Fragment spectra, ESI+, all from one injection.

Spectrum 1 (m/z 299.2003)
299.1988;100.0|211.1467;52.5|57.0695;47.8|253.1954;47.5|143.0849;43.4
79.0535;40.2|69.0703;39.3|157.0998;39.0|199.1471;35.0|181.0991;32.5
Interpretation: The ion is C20H27O2+. (p = 0.98). RT = 1.5 min.
Annotated peaks: m/z 299.1988 C20H27O2+ (precursor); m/z 253.1954 C19H25+ (loss of CH2O2); m/z 199.1471 C15H19+ (loss of C5H8O2); m/z 143.0849 C11H11+ (loss of C9H16O2); m/z 79.0535 C6H7+; m/z 69.0703 C5H9+; m/z 57.0695 C4H9+

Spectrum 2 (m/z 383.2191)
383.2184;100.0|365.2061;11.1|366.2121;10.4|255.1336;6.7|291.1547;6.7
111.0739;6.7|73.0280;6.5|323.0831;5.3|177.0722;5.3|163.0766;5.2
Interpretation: Tentative composition C22H32NaO4+. RT = 1.4 min

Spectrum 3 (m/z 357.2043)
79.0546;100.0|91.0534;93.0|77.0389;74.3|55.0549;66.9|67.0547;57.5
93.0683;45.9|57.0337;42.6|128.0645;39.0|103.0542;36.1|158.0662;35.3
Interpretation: Tentative composition C20H30NaO4+. (p = 0.66). RT = 1.4 min.
Annotated peaks: m/z 103.0542 C8H7+; m/z 91.0534 C7H7+; m/z 79.0546 C6H7+; m/z 77.0389 C6H5+; m/z 67.0547 C5H7+; m/z 57.0337 C3H5O+; m/z 55.0549 C4H7+

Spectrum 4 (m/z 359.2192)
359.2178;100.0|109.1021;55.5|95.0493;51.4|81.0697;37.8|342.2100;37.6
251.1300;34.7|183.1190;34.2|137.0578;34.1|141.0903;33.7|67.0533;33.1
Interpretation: Likely formula C20H32O4 ([M+Na]+, ion C20H32NaO4+). (p = 0.86). RT = 1.4 min.
Annotated peaks: m/z 359.2178 C20H32NaO4+ (precursor); m/z 141.0903 C8H13O2+; m/z 137.0578 C6H10NaO2+; m/z 95.0493 C6H7O+; m/z 81.0697 C6H9+; m/z 67.0533 C5H7+

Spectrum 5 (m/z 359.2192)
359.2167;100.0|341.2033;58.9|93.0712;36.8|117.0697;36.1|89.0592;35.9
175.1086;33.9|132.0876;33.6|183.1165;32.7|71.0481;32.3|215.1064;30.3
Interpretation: Tentative composition C20H32NaO4+. RT = 1.3 min

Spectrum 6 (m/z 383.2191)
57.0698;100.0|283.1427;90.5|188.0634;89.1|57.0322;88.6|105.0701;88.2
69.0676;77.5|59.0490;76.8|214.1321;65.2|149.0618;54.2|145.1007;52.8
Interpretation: Likely formula C22H32O4 ([M+Na]+, ion C22H32NaO4+). RT = 1.4 min

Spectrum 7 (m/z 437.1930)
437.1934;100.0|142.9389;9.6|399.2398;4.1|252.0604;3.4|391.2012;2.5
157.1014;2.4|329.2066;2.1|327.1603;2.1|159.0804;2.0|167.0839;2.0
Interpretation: Tentative composition C24H30NaO6+. A better scan would help confirm this. RT = 1.4 min

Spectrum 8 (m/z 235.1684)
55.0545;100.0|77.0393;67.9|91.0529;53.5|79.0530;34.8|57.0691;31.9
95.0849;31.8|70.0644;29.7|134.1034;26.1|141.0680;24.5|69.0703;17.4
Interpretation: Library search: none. No confident formula. Low-mass fragments fit 95.0849 C7H11+, 77.0393 C6H5+, 70.0644 C4H8N+, 69.0703 C5H9+, 57.0691 C4H9+, 55.0545 C4H7+. Commonly read as 70.0644 (proline immonium), though other structures fit. RT = 1.3 min

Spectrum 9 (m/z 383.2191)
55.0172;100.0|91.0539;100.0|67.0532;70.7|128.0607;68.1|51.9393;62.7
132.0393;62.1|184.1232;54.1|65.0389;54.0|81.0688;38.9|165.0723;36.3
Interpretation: Tentative composition C22H32NaO4+. (p = 0.70). RT = 1.4 min.
Annotated peaks: m/z 91.0539 C7H7+; m/z 81.0688 C6H9+; m/z 65.0389 C5H5+; m/z 55.0172 C3H3O+

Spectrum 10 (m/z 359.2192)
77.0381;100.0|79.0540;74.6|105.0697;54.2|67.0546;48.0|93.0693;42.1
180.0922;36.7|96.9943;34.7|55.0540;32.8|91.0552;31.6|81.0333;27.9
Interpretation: Likely formula C20H32O4 ([M+Na]+, ion C20H32NaO4+). (p = 0.77). RT = 1.4 min.
Annotated peaks: m/z 180.0922 C14H12+•; m/z 105.0697 C8H9+; m/z 93.0693 C7H9+; m/z 91.0552 C7H7+; m/z 81.0333 C5H5O+; m/z 79.0540 C6H7+; m/z 77.0381 C6H5+; m/z 67.0546 C5H7+; m/z 55.0540 C4H7+

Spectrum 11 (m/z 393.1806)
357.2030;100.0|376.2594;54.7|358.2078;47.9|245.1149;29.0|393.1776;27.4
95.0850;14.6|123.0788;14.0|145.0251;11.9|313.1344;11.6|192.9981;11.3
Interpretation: Tentative composition C20H31ClNaO4+. (p = 0.57). RT = 1.4 min.
Annotated peaks: m/z 393.1776 C20H31ClNaO4+ (precursor); m/z 357.2030 C20H30NaO4+ (loss of HCl); m/z 245.1149 C13H18NaO3+ (loss of C7H13ClO); m/z 145.0251 C7H6NaO2+; m/z 123.0788 C6H12NaO+; m/z 95.0850 C7H11+

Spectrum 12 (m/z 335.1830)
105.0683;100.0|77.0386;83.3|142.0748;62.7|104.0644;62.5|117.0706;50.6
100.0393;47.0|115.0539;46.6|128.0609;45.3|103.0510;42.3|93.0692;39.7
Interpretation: Tentative composition C17H28NaO5+. (p = 0.56). RT = 1.3 min.
Annotated peaks: m/z 117.0706 C9H9+; m/z 115.0539 C9H7+; m/z 93.0692 C7H9+; m/z 77.0386 C6H5+

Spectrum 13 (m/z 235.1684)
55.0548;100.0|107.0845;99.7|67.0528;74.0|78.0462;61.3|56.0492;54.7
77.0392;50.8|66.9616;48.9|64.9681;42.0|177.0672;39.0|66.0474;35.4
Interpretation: Tentative composition C15H23O2+. A better scan would help confirm this. RT = 1.3 min

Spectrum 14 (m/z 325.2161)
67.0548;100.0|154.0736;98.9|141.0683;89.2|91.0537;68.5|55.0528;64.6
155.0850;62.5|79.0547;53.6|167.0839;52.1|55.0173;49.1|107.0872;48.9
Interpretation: The ion is C22H29O2+. RT = 1.5 min

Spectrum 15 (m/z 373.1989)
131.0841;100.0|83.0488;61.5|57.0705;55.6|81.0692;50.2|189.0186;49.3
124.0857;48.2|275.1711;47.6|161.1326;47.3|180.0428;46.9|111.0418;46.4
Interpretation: The ion is C20H30NaO5+. RT = 1.4 min

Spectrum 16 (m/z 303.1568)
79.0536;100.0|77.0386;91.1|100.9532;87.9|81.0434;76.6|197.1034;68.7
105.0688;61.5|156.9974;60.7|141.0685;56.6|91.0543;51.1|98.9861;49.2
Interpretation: Tentative composition C16H24NaO4+. RT = 1.3 min

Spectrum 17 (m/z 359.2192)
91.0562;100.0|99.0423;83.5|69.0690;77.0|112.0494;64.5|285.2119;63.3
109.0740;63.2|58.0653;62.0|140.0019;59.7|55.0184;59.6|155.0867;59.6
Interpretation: Likely formula C20H32O4 ([M+Na]+, ion C20H32NaO4+). RT = 1.3 min

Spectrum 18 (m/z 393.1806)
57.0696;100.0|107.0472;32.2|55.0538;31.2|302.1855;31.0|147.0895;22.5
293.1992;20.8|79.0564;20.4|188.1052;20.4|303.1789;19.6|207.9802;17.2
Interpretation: Tentative composition C20H31ClNaO4+. A better scan would help confirm this. (p = 0.77). RT = 1.4 min.
Annotated peaks: m/z 302.1855 C17H27NaO3+•; m/z 107.0472 C5H8NaO+; m/z 57.0696 C4H9+; m/z 55.0538 C4H7+

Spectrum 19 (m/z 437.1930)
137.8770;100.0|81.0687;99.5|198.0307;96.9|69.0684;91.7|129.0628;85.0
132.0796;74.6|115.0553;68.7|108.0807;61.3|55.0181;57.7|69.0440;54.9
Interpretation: Tentative composition C24H30NaO6+. A better scan would help confirm this. Some main peaks are unassigned, so the spectrum may be mixed. RT = 1.3 min

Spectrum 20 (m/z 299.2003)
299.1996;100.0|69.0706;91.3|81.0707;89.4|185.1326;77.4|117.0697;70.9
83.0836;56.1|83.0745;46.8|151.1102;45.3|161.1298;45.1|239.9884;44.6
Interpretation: The ion is C20H27O2+. RT = 1.4 min

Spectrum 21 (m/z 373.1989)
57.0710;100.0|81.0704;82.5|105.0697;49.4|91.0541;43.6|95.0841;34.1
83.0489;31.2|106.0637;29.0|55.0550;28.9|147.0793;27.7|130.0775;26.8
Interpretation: Tentative composition C20H30NaO5+. (p = 0.81). RT = 1.4 min.
Annotated peaks: m/z 130.0775 C10H10+•; m/z 105.0697 C8H9+; m/z 91.0541 C7H7+; m/z 83.0489 C5H7O+; m/z 81.0704 C6H9+; m/z 55.0550 C4H7+

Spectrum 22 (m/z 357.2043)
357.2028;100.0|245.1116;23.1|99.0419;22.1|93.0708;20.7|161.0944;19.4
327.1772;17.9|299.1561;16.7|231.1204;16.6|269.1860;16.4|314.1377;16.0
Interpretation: Tentative composition C20H30NaO4+. A better scan would help confirm this. RT = 1.3 min

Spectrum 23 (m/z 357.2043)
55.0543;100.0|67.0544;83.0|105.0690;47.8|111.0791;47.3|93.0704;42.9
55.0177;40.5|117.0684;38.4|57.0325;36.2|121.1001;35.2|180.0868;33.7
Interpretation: Tentative composition C20H30NaO4+. (p = 0.69). RT = 1.4 min.
Annotated peaks: m/z 105.0690 C8H9+; m/z 93.0704 C7H9+; m/z 67.0544 C5H7+; m/z 55.0543 C4H7+; m/z 55.0177 C3H3O+

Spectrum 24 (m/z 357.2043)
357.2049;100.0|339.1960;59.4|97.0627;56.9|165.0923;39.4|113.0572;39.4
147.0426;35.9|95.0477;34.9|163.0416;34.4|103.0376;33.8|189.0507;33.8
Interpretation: Tentative composition C20H30NaO4+. A better scan would help confirm this. RT = 1.4 min

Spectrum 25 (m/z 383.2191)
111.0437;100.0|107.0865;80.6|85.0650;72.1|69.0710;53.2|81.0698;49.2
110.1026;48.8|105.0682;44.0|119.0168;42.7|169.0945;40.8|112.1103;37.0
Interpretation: Tentative composition C22H32NaO4+. RT = 1.4 min

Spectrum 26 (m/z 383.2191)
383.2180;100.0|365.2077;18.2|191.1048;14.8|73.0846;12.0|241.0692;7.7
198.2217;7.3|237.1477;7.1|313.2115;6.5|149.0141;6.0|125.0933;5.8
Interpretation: Tentative composition C22H32NaO4+. RT = 1.4 min

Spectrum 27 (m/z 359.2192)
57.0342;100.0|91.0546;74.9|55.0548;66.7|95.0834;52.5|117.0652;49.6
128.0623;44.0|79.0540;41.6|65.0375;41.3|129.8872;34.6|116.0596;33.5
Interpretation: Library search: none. No confident formula. Low-mass fragments fit 117.0652 C4H9N2O2+, 91.0546 C7H7+, 79.0540 C6H7+, 57.0342 C3H5O+, 55.0548 C4H7+. Commonly read as 91.0546 (benzyl or tropylium), though other structures fit. RT = 1.4 min

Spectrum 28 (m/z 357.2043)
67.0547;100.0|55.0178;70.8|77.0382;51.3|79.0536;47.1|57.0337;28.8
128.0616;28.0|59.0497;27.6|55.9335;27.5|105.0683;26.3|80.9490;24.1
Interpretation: Tentative composition C20H30NaO4+. (p = 0.54). RT = 1.4 min.
Annotated peaks: m/z 128.0616 C10H8+•; m/z 79.0536 C6H7+; m/z 77.0382 C6H5+; m/z 67.0547 C5H7+; m/z 59.0497 C3H7O+; m/z 57.0337 C3H5O+; m/z 55.0178 C3H3O+

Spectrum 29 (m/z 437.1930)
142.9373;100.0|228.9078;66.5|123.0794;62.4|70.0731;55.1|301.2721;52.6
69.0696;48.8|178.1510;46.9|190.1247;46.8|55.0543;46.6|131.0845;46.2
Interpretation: Tentative composition C24H30NaO6+. A better scan would help confirm this. Some main peaks are unassigned, so the spectrum may be mixed. RT = 1.3 min

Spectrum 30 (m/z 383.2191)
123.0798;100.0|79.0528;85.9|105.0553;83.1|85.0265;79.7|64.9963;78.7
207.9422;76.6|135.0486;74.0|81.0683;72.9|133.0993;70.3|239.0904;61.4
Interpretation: Likely formula C22H32O4 ([M+Na]+, ion C22H32NaO4+). RT = 1.4 min

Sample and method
Source: Tunicata
Mass spectrometer: 6545 Q-TOF LC/MS
Preparation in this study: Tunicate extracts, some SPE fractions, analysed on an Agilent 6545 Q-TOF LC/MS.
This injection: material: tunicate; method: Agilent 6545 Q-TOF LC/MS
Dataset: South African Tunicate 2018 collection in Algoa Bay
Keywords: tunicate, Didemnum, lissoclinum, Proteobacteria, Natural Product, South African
